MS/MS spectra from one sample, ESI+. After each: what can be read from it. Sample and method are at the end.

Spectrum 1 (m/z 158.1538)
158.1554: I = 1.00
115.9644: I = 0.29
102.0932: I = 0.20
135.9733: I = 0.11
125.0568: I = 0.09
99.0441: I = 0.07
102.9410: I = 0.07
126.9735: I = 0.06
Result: Tentative composition C9H20NO+. This scan alone may not settle the call. Retention 9.8 min.

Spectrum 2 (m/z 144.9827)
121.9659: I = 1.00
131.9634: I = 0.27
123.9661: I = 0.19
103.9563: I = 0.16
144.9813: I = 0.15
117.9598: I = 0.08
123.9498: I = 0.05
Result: Reads as inorganic or metal-containing ion. Retention 9.6 min.

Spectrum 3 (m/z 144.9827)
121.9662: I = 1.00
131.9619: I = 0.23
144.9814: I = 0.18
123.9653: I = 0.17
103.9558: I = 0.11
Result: Tentative composition C5H2N2NaS+. The call may need more than this one scan. Some main peaks are unassigned, so the spectrum may be mixed. Retention 10.0 min.

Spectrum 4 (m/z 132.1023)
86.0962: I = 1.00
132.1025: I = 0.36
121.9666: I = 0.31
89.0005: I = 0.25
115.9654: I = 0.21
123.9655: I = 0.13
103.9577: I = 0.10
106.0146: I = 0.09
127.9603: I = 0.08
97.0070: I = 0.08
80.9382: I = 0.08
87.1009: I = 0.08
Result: Tentatively Leucine, CC(C)CC(N)C(=O)O or a related isomer (C6H13NO2, [M+H]+). Class: Carboxylic acids and derivatives. This scan alone may not settle the call. Retention 10.0 min.
Possible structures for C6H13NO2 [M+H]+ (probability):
Leucine, CC(C)CC(N)C(=O)O 64%
Isoleucine, CCC(C)C(N)C(=O)O 5%
other 31%
Peaks:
m/z 86.0962 C5H12N+ (loss of CH2O2)
m/z 132.1025 C6H14NO2+ precursor

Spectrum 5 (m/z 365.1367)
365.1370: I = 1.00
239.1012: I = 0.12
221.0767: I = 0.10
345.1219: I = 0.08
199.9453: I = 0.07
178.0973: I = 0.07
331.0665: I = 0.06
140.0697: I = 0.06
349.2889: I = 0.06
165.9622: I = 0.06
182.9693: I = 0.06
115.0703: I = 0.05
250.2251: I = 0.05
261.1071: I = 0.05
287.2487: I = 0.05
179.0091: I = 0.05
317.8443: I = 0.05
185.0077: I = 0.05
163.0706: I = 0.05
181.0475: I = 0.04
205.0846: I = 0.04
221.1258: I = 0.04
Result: Tentative composition C20H22NaO5+. This scan alone may not settle the call. Retention 9.8 min.

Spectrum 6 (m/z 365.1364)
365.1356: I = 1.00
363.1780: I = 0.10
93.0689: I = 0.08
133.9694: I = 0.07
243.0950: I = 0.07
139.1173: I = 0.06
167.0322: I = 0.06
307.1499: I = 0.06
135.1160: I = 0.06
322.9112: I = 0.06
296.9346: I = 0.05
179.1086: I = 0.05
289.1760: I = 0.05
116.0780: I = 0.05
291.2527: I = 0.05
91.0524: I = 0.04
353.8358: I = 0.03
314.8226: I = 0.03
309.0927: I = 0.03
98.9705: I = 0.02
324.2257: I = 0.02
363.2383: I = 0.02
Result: Tentative composition C20H22NaO5+. This scan alone may not settle the call. Retention 9.8 min.

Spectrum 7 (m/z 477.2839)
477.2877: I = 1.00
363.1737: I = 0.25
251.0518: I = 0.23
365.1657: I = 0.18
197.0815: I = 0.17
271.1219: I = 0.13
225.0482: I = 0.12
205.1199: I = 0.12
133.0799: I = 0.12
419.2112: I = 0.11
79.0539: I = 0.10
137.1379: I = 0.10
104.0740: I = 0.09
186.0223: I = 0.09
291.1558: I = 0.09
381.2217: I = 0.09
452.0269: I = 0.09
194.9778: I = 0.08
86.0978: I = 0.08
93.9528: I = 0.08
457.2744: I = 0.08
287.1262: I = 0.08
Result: By mass alone: 86.0978 C5H12N+, 79.0539 C6H7+. Commonly read as 86.0978 (leucine or isoleucine immonium), though other structures fit. Formula: undetermined. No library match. Retention 9.6 min.

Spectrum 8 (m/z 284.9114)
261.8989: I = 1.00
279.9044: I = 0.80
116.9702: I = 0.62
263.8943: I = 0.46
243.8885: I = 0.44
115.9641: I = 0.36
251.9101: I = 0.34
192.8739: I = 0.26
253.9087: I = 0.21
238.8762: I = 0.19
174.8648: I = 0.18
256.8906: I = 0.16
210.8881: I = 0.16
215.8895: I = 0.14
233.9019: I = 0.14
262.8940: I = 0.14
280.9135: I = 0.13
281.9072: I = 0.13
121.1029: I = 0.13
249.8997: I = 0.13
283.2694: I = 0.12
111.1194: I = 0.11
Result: Reads as inorganic or metal-containing ion. Retention 9.8 min.

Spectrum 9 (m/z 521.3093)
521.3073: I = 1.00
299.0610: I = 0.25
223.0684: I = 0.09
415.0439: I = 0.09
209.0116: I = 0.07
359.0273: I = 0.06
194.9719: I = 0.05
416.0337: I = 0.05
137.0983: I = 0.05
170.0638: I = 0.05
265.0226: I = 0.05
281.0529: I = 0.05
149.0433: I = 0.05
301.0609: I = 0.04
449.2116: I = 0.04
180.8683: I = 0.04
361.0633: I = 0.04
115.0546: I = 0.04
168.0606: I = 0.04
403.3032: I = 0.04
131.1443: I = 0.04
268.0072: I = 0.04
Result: By mass alone: 131.1443 C8H19O+, 115.0546 C9H7+. Formula: undetermined. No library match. Retention 9.8 min.

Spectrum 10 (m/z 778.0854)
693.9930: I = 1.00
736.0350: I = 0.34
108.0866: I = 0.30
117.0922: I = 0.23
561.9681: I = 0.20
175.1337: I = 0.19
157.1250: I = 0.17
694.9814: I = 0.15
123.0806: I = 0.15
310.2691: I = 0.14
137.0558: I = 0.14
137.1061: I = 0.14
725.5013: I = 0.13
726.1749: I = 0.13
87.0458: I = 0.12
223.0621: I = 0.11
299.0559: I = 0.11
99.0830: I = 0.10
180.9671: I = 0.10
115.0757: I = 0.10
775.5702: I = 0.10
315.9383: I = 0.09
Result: Losses from the precursor: C3H6 to 736.0350. By mass alone: 117.0922 C6H13O2+. Formula: undetermined. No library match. Retention 9.6 min.

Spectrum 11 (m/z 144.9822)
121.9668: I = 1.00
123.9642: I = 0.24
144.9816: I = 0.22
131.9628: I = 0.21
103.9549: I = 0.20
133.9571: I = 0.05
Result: Reads as inorganic or metal-containing ion. Retention 9.6 min.

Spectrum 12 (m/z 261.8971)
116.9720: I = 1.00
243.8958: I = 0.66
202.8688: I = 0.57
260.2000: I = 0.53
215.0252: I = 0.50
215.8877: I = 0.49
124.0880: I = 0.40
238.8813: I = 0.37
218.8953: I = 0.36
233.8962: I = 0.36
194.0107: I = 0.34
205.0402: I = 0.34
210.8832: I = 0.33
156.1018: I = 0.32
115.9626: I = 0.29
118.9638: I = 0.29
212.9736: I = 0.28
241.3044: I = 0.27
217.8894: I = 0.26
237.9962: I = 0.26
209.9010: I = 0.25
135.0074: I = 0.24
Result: Tentative composition C4H2BrNNaO6+. This scan alone may not settle the call. Retention 10.0 min.

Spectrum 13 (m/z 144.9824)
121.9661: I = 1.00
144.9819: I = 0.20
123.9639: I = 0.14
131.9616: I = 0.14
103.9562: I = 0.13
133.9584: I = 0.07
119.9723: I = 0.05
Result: Reads as inorganic or metal-containing ion. Retention 9.6 min.

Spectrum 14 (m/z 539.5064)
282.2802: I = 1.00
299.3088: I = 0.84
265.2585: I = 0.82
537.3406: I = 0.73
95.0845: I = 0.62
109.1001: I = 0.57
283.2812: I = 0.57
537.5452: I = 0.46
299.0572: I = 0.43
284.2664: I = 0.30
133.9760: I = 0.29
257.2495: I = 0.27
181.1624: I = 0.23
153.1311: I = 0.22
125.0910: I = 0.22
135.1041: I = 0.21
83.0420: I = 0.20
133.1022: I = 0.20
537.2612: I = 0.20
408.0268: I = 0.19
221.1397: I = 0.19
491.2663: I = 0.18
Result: The ion is C34H67O4+. This scan alone may not settle the call. Some main peaks are unassigned, so the spectrum may be mixed. Retention 9.8 min.

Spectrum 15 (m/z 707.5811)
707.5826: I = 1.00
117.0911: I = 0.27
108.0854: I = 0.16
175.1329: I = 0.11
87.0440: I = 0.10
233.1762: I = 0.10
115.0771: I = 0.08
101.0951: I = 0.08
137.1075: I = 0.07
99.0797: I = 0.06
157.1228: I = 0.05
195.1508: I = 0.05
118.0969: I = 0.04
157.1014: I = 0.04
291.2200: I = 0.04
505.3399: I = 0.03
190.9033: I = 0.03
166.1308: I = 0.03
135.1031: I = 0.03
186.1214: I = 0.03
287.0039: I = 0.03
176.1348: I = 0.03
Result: By mass alone: 157.1014 C12H13+, 137.1075 C8H13N2+, 87.0440 C4H7O2+. Formula: undetermined. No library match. Retention 9.6 min.

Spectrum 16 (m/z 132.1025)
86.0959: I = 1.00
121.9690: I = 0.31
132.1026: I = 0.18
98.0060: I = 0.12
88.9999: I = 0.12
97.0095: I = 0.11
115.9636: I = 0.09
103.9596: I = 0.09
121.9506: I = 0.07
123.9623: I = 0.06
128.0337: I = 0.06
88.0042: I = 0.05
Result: Ion C6H14NO2+, likely [M+H]+ of C6H13NO2; structure open. Class: Carboxylic acids and derivatives. This scan alone may not settle the call. Retention 10.0 min.
Possible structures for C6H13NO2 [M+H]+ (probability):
Leucine, CC(C)CC(N)C(=O)O 11%
Isoleucine, CCC(C)C(N)C(=O)O 4%
other 85%
Peaks:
m/z 86.0959 C5H12N+ (loss of CH2O2)
m/z 132.1026 C6H14NO2+ precursor

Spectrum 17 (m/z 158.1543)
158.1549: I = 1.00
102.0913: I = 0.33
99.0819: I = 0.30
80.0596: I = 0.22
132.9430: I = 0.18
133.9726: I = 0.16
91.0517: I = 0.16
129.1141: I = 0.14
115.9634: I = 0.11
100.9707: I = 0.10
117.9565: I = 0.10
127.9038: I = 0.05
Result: Ion C9H20NO+, likely [M+H]+ of C9H19NO; structure open. Retention 9.6 min.

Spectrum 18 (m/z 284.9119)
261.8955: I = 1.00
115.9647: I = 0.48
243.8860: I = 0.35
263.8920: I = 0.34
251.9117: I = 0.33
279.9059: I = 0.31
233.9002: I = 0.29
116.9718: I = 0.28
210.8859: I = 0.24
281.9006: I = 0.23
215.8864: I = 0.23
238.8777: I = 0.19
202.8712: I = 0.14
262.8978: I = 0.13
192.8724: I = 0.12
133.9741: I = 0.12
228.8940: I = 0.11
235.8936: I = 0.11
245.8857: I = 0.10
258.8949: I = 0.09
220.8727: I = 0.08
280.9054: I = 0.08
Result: Reads as inorganic or metal-containing ion. Retention 9.6 min.

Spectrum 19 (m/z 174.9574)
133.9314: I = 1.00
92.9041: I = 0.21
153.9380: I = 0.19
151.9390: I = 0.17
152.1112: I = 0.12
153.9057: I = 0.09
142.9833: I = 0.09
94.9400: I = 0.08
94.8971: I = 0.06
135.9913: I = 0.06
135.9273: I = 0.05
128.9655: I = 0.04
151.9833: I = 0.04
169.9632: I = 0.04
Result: Reads as inorganic or metal-containing ion. Retention 9.8 min.

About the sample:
Instrument: maXis
Run type: blank
Dataset: CMI - UVA Fecal Metabolomics 10.11.2018
